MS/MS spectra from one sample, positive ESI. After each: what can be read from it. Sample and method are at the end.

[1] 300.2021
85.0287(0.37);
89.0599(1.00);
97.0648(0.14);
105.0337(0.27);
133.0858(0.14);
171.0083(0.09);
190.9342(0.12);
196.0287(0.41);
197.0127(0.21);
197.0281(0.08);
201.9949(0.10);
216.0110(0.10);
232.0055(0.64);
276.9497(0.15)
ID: Ion formula probably C12H30NO7+. This scan alone may not settle the call. (p = 0.70). Collision energy 40.
Assigned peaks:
  m/z 85.0287 C4H5O2+
  m/z 89.0599 C4H9O2+
  m/z 97.0648 C6H9O+
  m/z 105.0337 C7H5O+
  m/z 133.0858 C6H13O3+
Possible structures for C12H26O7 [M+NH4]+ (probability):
  0.28 Hexaethylene glycol, OCCOCCOCCOCCOCCOCCO
  0.72 not listed

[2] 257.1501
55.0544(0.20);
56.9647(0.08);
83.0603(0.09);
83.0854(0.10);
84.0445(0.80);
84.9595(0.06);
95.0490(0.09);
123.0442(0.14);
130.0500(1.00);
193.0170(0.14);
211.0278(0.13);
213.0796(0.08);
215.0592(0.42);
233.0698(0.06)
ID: Likely formula C12H20N2O4 ([M+H]+, ion C12H21N2O4+). Class: Carboxylic acids and derivatives. (p = 0.82). Collision energy 40.
Assigned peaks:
  m/z 55.0544 C4H7+
  m/z 83.0603 C4H7N2+
  m/z 83.0854 C6H11+
  m/z 84.0445 C4H6NO+
  m/z 95.0490 C6H7O+
  m/z 123.0442 C7H7O2+
  m/z 130.0500 C5H8NO3+

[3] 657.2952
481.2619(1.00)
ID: Likely formula C26H50O17 ([M+Na]+, ion C26H50NaO17+). Another ion of the same compound would help confirm this. (p = 0.76). Collision energy 30.
Assigned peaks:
  m/z 481.2619 C20H42NaO11+

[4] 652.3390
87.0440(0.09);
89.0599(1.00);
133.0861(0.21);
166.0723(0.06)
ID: Fragments with one fitting formula: 166.0723 C6H8N5O+, 133.0861 C6H13O3+, 89.0599 C4H9O2+, 87.0440 C4H7O2+. Possible markers: 133.0861 (polyethylene glycol unit), 89.0599 (polyethylene glycol unit). No formula scored well. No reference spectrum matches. Collision energy 50.

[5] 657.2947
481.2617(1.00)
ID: Likely formula C26H50O17 ([M+Na]+, ion C26H50NaO17+). Another ion of the same compound would help confirm this. (p = 0.76). Collision energy 50.
Assigned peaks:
  m/z 481.2617 C20H42NaO11+

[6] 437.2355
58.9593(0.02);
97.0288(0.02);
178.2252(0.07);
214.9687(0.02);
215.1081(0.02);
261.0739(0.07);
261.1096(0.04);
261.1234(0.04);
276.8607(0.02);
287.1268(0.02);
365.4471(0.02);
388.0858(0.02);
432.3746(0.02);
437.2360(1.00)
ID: Ion formula C18H38NaO10+; adduct and structure open. Another ion of the same compound would help confirm this. Collision energy 30.

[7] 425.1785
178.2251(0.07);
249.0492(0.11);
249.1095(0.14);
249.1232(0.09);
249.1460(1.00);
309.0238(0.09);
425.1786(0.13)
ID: Mass differences fit C6H8O6 to 249.1460. No formula scored well. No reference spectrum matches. Collision energy 30.

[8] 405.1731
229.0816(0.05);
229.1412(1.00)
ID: Ion formula probably C16H30NaO10+. (p = 0.59). Collision energy 30.
Assigned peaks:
  m/z 229.1412 C10H22NaO4+

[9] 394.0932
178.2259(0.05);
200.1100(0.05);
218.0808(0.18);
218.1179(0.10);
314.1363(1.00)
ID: Likely formula C16H21NO7S ([M+Na]+, ion C16H21NNaO7S+). Another ion of the same compound would help confirm this. (p = 0.80). Collision energy 30.
Assigned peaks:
  m/z 200.1100 C10H18NOS+
  m/z 218.0808 C12H12NO3+
  m/z 218.1179 C13H16NO2+
  m/z 314.1363 C16H21NNaO4+ (SO3 lost)

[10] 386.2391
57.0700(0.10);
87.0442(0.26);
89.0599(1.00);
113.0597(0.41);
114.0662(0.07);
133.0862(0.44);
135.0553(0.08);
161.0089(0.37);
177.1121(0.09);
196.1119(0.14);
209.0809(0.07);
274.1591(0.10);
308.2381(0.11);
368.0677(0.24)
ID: Fragments with one fitting formula: 133.0862 C6H13O3+, 114.0662 C4H8N3O+, 113.0597 C6H9O2+, 89.0599 C4H9O2+, 87.0442 C4H7O2+, 57.0700 C4H9+. Possible markers: 133.0862 (polyethylene glycol unit), 89.0599 (polyethylene glycol unit). Ranked ion formulas (unconfirmed): C16H36NO9+, score 0.19. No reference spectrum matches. Collision energy 30.

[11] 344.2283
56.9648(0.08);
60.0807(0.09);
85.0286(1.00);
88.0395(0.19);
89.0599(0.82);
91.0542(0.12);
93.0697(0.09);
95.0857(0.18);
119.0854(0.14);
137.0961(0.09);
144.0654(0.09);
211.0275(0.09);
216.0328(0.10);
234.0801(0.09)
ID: [M+NH4]+ of C14H30O8; best candidate, uncertain: heptaethylene glycol, OCCOCCOCCOCCOCCOCCOCCO. Class: Organooxygen compounds. (p = 0.59). Collision energy 50.
Assigned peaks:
  m/z 85.0286 C4H5O2+
  m/z 89.0599 C4H9O2+
  m/z 91.0542 C7H7+
  m/z 93.0697 C7H9+
  m/z 95.0857 C7H11+
  m/z 119.0854 C9H11+
  m/z 137.0961 C9H13O+
Possible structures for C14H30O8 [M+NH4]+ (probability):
  0.59 heptaethylene glycol, OCCOCCOCCOCCOCCOCCOCCO
  0.41 not listed

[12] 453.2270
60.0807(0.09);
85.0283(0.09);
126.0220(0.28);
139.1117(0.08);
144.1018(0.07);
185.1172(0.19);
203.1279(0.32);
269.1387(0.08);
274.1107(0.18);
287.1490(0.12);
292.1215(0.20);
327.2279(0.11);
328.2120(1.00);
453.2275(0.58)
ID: Likely formula C19H36N2O8S ([M+H]+, ion C19H37N2O8S+). (p = 0.87). Collision energy 30.
Assigned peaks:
  m/z 60.0807 C3H10N+
  m/z 85.0283 C4H5O2+
  m/z 126.0220 C2H8NO3S+
  m/z 139.1117 C9H15O+
  m/z 144.1018 C7H14NO2+
  m/z 185.1172 C10H17O3+
  m/z 203.1279 C10H19O4+
  m/z 269.1387 C14H21O5+
  m/z 274.1107 C12H20NO4S+
  m/z 287.1490 C14H23O6+
  m/z 292.1215 C12H22NO5S+
  m/z 327.2279 C17H31N2O4+
  m/z 328.2120 C17H30NO5+
  m/z 453.2275 C19H37N2O8S+ precursor
Possible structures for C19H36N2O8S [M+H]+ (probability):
  0.21 C[N+](C)(C)CC(CC(=O)[O-])OC(=O)CCCCCCCCC(=O)NCCS(=O)(=O)O (in silico)
  0.79 not listed

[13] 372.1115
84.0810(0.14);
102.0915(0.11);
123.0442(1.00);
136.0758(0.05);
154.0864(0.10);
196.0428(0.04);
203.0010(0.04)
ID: Likely formula C16H21NO7S ([M+H]+, ion C16H22NO7S+). (p = 0.84). Collision energy 60.
Assigned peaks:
  m/z 84.0810 C5H10N+
  m/z 102.0915 C5H12NO+
  m/z 123.0442 C7H7O2+
  m/z 136.0758 C8H10NO+
  m/z 154.0864 C8H12NO2+
  m/z 196.0428 C9H10NO2S+
  m/z 203.0010 C7H7O5S+

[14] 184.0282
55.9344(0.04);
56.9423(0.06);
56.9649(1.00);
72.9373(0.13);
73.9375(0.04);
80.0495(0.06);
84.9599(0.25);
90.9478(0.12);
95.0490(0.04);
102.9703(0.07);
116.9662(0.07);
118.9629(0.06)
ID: Reads as inorganic or metal-containing ion. (p = 0.80). Collision energy 80.

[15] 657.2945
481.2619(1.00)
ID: Likely formula C26H50O17 ([M+Na]+, ion C26H50NaO17+). Another ion of the same compound would help confirm this. (p = 0.76). Collision energy 50.
Assigned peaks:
  m/z 481.2619 C20H42NaO11+

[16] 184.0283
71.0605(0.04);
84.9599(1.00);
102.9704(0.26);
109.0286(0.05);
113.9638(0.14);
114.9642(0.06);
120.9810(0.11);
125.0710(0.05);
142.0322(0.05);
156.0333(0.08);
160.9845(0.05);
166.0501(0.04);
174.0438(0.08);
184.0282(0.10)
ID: Reads as inorganic or metal-containing ion. (p = 0.80). Collision energy 25.

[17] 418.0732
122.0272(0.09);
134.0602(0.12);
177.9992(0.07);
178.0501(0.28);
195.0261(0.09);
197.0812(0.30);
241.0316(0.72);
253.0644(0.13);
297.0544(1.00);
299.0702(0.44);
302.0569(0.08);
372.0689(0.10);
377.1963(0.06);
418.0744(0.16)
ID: Ion formula probably C15H20N3O7S2+. This scan alone may not settle the call. (p = 0.83). Collision energy 20.
Assigned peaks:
  m/z 122.0272 C3H8NO2S+
  m/z 134.0602 C8H8NO+
  m/z 178.0501 C9H8NO3+
  m/z 197.0812 C10H13O4+
  m/z 253.0644 C11H13N2O3S+
  m/z 297.0544 C12H13N2O5S+
  m/z 299.0702 C12H15N2O5S+
  m/z 372.0689 C14H18N3O5S2+ (CH2O2 lost)
  m/z 418.0744 C15H20N3O7S2+ precursor

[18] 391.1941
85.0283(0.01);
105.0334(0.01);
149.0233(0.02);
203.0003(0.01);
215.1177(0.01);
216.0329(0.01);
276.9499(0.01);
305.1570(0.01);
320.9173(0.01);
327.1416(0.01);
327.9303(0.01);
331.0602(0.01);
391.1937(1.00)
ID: Fragments with one fitting formula: 149.0233 C8H5O3+, 105.0334 C7H5O+, 85.0283 C4H5O2+. Possible markers: 149.0233 (phthalate), 105.0334 (benzoyl). No formula scored well. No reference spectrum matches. Collision energy 30.

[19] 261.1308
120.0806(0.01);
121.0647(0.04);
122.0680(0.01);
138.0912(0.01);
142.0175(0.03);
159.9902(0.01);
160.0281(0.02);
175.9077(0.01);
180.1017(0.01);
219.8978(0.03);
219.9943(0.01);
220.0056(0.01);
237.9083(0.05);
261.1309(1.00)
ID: Fragments with one fitting formula: 138.0912 C8H12NO+, 121.0647 C8H9O+, 120.0806 C8H10N+. Possible markers: 120.0806 (phenylalanine immonium). No formula scored well. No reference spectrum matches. Collision energy 25.

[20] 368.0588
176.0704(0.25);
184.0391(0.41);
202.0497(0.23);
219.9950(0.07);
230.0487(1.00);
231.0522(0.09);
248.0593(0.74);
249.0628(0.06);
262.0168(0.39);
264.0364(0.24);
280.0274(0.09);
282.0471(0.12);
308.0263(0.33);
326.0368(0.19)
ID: Ranked ion formulas (unconfirmed): C11H18N3O7S2+, score 0.40. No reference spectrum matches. Collision energy 20.

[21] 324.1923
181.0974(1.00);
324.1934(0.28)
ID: Ranked ion formulas (unconfirmed): C16H26N3O4+, score 0.45. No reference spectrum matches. Collision energy 15.

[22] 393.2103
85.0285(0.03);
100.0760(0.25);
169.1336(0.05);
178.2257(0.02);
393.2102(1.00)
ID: Ion formula probably C16H34NaO9+. Another ion of the same compound would help confirm this. Collision energy 40.

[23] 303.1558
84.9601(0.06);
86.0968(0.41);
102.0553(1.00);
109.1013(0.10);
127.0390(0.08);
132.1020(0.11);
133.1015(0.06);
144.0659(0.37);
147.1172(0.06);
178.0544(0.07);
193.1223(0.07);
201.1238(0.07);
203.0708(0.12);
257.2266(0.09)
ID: Fragments with one fitting formula: 147.1172 C11H15+, 144.0659 C6H10NO3+, 133.1015 C10H13+, 132.1020 C6H14NO2+, 127.0390 C6H7O3+, 109.1013 C8H13+, 102.0553 C4H8NO2+, 86.0968 C5H12N+. Possible markers: 86.0968 (leucine or isoleucine immonium). Ranked ion formulas (unconfirmed): C13H23N2O6+, score 0.24. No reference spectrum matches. Collision energy 30.

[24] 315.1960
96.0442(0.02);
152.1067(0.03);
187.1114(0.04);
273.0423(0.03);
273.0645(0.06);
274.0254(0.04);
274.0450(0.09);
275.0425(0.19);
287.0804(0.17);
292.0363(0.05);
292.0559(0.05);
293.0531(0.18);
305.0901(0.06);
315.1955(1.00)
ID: Ion formula probably C20H27O3+. Collision energy 10.

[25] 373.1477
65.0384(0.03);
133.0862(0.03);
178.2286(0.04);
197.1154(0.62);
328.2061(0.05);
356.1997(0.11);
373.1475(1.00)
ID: Ion formula probably C15H26NaO9+. (p = 0.57). Collision energy 10.
Assigned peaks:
  m/z 65.0384 C5H5+
  m/z 133.0862 C6H13O3+
  m/z 197.1154 C9H18NaO3+
  m/z 373.1475 C15H26NaO9+ precursor

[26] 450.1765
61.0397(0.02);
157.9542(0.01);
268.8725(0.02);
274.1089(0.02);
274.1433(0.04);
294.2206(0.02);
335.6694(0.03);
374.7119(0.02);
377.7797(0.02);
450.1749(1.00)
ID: Ion formula probably C21H25N5NaO5+. Another ion of the same compound would help confirm this. Collision energy 10.

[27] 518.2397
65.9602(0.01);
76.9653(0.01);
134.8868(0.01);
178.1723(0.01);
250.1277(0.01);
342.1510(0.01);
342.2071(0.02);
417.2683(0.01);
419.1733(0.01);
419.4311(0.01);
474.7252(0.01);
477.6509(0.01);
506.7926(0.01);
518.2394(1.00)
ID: Ion formula C27H36NO9+; adduct and structure open. This scan alone may not settle the call. Collision energy 10.

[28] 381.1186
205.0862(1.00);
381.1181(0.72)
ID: Likely formula C18H20O9 ([M+H]+, ion C18H21O9+). This scan alone may not settle the call. (p = 0.78). Collision energy 15.
Assigned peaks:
  m/z 205.0862 C12H13O3+
  m/z 381.1181 C18H21O9+ precursor

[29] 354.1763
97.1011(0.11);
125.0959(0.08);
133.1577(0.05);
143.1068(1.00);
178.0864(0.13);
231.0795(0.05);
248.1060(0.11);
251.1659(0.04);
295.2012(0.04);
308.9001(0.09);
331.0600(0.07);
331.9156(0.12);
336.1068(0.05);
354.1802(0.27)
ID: Likely formula C14H24O9 ([M+NH4]+, ion C14H28NO9+). This scan alone may not settle the call. (p = 0.92). Collision energy 15.
Assigned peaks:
  m/z 97.1011 C7H13+
  m/z 125.0959 C8H13O+
  m/z 143.1068 C8H15O2+
  m/z 178.0864 C10H12NO2+
  m/z 354.1802 C14H28NO9+ precursor

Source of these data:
Source given for the study: Homo sapiens
Study: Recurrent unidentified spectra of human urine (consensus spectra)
